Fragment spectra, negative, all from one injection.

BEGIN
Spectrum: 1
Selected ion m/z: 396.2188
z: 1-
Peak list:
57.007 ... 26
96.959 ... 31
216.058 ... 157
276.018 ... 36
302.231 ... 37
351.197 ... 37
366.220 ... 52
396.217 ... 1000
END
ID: Best ion formula, uncertain: C24H30NO4-. (p = 0.62). RT 4.9 min.
Ranked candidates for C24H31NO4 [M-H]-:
Diethylamino hydroxybenzoyl hexyl benzoate, CCCCCCOC(=O)c1ccccc1C(=O)c1ccc(N(CC)CC)cc1O, p=16%
not listed, p=84%
Peak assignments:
396.217 C24H30NO4- (precursor)
351.197 C23H27O3- (CH3NO lost)

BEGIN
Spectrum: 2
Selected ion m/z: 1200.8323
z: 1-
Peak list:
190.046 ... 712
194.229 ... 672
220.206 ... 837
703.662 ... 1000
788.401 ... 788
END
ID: [M-H]- of C62H111N11O12; a weak lead is CC=CCC(C)C(O)C1C(=O)NC(CC)C(=O)N(C)CC(=O)N(C)C(C(C)CC)C(=O)NC(C(C)C)C(=O)N(C)C(CC(C)C)C(=O)NC(C)C(=O)NC(C)C(=O)N(C)C(CC(C)C)C(=O)N(C)C(CC(C)C)C(=O)N(C)C(C(C)C)C(=O)N1C or something close to it. (p = 0.51). RT 7.2 min.
Peak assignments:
788.401 C36H54N9O11-

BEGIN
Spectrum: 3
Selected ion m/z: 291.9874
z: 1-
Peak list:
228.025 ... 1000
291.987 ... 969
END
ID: Best ion formula, uncertain: C8H4F6NO2S-. This scan alone may not settle the call. RT 6.8 min.

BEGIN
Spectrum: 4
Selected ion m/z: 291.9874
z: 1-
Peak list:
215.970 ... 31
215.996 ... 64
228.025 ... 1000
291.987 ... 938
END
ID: Best ion formula, uncertain: C8H4F6NO2S-. Class: Benzene and substituted derivatives. (p = 0.72). RT 4.9 min.
Ranked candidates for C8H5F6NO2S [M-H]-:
3,5-bis(trifluoromethyl)benzenesulfonamide, NS(=O)(=O)c1cc(C(F)(F)F)cc(C(F)(F)F)c1, p=11%
1-(sulfinoamino)-3,5-bis(trifluoromethyl)benzene, O=S(O)Nc1cc(C(F)(F)F)cc(C(F)(F)F)c1, p=4%
not listed, p=85%
Peak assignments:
291.987 C8H4F6NO2S- (precursor)
228.025 C8H4F6N- (O2S lost)

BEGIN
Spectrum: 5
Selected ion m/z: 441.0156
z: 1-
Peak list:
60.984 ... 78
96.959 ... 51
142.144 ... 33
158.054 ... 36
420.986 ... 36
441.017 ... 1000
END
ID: Likely inorganic or metal-containing ion. (p = 0.65). RT 3.8 min.

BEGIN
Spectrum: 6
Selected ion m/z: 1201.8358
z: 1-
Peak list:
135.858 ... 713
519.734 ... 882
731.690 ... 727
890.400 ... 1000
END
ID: Best ion formula, uncertain: C62H110N11O12-. What was isolated is the M+1 isotope of that ion. RT 8.4 min.

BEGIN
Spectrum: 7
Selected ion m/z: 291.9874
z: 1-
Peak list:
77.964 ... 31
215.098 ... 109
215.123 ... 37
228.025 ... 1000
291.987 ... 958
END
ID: Best ion formula, uncertain: C8H4F6NO2S-. This scan alone may not settle the call. RT 2.9 min.

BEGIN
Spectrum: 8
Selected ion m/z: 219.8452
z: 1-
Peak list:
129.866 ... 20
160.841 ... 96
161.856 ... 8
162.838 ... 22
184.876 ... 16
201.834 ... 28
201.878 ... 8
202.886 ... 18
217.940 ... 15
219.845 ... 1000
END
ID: Likely inorganic or metal-containing ion. (p = 0.80). RT 1.1 min.

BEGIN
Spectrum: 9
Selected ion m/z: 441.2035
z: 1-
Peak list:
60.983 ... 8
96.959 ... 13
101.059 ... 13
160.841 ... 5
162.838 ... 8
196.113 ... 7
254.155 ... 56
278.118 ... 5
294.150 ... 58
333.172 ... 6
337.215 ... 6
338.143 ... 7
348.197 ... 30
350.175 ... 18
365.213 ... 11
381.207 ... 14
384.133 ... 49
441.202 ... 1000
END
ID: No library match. Formula candidates: C24H29N2O6- (score 0.86, explains 77%). The first would be C24H30N2O6 as [M-H]-. If C24H29N2O6-: assigned ions: 348.197 C23H26NO2-, 333.172 C19H25O5-, 254.155 C17H20NO-, 196.113 C14H14N-. RT 5.0 min.

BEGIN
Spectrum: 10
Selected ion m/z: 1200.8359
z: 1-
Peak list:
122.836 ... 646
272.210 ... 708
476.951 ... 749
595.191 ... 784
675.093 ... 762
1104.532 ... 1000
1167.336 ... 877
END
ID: Best ion formula, uncertain: C62H110N11O12-. Much of the strong signal is not assigned to this ion. RT 2.1 min.

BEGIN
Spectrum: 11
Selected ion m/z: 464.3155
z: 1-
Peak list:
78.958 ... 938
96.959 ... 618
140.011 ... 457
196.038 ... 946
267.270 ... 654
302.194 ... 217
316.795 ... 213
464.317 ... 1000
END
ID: Best ion formula, uncertain: C23H47NO6P-. This scan alone may not settle the call. RT 5.5 min.

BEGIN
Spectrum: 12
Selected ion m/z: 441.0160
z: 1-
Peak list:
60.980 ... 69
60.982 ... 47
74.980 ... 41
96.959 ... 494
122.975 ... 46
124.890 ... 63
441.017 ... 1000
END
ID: Likely inorganic or metal-containing ion. (p = 0.65) The spectrum may be mixed. RT 4.7 min.

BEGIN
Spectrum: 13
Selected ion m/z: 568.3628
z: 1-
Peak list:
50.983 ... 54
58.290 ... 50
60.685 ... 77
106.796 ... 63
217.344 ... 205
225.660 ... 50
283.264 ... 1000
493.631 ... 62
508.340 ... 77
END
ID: Probably LPC 18:0, C26H54NO7P, as [M+HCOO]-. (p = 0.87). RT 4.4 min.
Peak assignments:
508.340 C25H51NO7P- (C2H4O2 lost)
283.264 C18H35O2-

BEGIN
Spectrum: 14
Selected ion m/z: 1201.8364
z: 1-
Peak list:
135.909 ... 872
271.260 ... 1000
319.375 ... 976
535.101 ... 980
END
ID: Best ion formula, uncertain: C62H110N11O12-. What was isolated is the M+1 isotope of that ion. RT 6.2 min.

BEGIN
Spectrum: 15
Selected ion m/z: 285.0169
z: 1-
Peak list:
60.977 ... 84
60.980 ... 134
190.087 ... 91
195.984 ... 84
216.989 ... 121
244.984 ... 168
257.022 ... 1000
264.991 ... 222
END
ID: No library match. Formula candidates: C11H10O7P- (score 0.86, explains 42%). The first would be C11H11O7P as [M-H]-. Losses from the precursor: CO to 257.022. RT 3.0 min.

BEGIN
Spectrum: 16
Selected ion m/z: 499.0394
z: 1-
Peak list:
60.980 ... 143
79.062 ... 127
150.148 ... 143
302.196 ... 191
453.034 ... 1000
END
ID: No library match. Formula candidates: C19H15O16- (score 0.16, explains 39%). Losses from the precursor: CH2O2 to 453.034. RT 3.1 min.

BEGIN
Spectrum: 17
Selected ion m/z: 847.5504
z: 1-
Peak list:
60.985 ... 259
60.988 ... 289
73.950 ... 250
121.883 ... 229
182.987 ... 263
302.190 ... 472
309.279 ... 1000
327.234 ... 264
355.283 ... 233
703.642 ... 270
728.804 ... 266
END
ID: Best ion formula, uncertain: C48H80O10P-. RT 9.1 min.

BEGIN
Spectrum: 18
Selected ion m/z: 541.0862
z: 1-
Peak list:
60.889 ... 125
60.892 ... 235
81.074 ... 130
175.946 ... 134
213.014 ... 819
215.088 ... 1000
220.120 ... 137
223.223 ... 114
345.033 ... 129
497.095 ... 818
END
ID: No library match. Formula candidates: C24H21N4O7S2- (score 0.08, explains 72%). RT 1.6 min.

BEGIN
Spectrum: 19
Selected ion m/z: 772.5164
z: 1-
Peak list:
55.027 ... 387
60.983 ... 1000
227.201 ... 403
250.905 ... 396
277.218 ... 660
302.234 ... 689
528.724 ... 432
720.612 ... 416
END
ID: Best ion formula, uncertain: C41H75NO10P-. RT 8.4 min.

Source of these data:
Source: Mus musculus
Acquired on: Thermo Q Exactive HF-X Orbitrap
Material: liver
Extract: water/methanol/MTBE liquid-liquid partition
Strain: C57BL/6J
Method: reversed phase C18 lipidomics, positive/negative switching
Genotype: p53 K316P mutant
Sample metadata: chromatography: Reversed phase; Acquity BEH C18 (100 x 2.1mm, 1.7um)
Title: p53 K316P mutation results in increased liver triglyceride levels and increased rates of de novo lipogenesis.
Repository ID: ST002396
